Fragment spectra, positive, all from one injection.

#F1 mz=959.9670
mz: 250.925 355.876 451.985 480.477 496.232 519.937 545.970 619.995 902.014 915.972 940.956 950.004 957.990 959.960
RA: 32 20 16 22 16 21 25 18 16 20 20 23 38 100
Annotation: Mass differences fit CO2 to 915.972. Observed at 3.2 min.

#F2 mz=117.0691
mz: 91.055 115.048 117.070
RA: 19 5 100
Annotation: Tentative composition C9H9+. May be an in-source fragment. Observed at 4.1 min.
Peak formulas, by exact mass: 91.055 C7H7+ (loss of C2H2); 117.070 C9H9+ precursor

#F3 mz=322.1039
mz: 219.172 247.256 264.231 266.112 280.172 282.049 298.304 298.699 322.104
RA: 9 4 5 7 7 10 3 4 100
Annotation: Ion formula C17H17NNaO4+; adduct and structure open. Another ion of the same compound would help confirm this. Observed at 4.7 min.

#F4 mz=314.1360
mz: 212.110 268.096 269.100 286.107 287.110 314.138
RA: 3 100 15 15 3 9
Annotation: [M+H]+ of C18H19NO4, probably Coumarin 314, CCOC(=O)c1cc2cc3c4c(c2oc1=O)CCCN4CCC3. Observed at 5.0 min.
Possible structures for C18H19NO4 [M+H]+ (probability): 73% Coumarin 314, CCOC(=O)c1cc2cc3c4c(c2oc1=O)CCCN4CCC3; 27% something else
Peak formulas, by exact mass: 268.096 C16H14NO3+ (loss of C2H6O); 286.107 C16H16NO4+ (loss of C2H4); 314.138 C18H20NO4+ precursor

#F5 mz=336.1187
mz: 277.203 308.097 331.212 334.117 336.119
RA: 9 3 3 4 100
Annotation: Tentative composition C18H19NNaO4+. Another ion of the same compound would help confirm this. Observed at 5.2 min.

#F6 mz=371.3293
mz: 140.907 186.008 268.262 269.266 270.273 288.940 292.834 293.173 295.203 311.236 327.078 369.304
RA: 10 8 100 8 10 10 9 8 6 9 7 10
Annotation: Tentative composition C21H43N2O3+. A better scan would help confirm this. Observed at 5.2 min.
Peak formulas, by exact mass: 268.262 C17H34NO+ (loss of C4H9NO2)

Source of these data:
MS platform: maXis
Preparation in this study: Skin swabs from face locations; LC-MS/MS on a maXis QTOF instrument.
Run type: pooled QC
Project: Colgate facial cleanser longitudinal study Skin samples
